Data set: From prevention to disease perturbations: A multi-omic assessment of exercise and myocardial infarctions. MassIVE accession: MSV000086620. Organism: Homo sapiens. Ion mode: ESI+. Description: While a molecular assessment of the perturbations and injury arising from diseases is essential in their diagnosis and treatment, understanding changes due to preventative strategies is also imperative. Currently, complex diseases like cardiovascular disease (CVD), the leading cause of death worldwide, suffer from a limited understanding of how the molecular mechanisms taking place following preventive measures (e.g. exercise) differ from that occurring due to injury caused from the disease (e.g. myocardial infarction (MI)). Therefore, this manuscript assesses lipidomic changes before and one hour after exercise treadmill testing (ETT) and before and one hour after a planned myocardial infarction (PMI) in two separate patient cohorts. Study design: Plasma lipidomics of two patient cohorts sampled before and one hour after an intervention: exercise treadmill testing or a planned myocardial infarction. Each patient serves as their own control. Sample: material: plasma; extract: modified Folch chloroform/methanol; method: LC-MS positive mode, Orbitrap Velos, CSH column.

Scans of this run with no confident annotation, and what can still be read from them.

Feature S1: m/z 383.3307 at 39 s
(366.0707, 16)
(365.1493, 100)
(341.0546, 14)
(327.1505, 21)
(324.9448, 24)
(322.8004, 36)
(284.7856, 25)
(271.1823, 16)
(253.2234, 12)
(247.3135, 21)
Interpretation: No confident formula. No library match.

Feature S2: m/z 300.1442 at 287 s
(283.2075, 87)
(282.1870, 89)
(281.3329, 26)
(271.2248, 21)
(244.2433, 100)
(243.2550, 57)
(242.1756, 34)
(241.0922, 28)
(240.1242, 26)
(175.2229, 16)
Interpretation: Neutral losses: C2H4O2 to 240.1242. No confident formula. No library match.

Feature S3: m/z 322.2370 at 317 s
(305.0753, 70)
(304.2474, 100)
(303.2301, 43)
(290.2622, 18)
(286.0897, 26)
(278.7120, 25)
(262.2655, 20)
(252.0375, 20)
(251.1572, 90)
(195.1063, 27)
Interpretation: Best ion formula, uncertain: C19H32NO3+.

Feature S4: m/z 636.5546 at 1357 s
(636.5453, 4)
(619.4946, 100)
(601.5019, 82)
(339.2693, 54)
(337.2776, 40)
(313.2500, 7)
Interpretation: Best ion formula, uncertain: C39H74NO5+.

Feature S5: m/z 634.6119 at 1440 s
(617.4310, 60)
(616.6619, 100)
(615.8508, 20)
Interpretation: Best ion formula, uncertain: C41H80NO3+. A better scan would help confirm this. Some main peaks are unassigned, so the spectrum may be mixed.

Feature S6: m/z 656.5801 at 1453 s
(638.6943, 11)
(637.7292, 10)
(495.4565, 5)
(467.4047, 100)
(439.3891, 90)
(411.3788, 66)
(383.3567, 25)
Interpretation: Best ion formula, uncertain: C39H78NO6+. Some main peaks are unassigned, so the spectrum may be mixed.

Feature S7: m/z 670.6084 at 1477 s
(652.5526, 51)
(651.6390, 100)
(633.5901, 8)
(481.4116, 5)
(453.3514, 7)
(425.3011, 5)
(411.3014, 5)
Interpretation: Best ion formula, uncertain: C42H81NNaO3+. Another ion of the same compound would help confirm this. Some main peaks are unassigned, so the spectrum may be mixed.

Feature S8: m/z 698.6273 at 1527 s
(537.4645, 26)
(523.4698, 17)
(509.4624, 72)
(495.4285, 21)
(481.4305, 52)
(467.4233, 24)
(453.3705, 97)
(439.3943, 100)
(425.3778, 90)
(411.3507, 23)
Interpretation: Best ion formula, uncertain: C42H84NO6+. Some main peaks are unassigned, so the spectrum may be mixed.
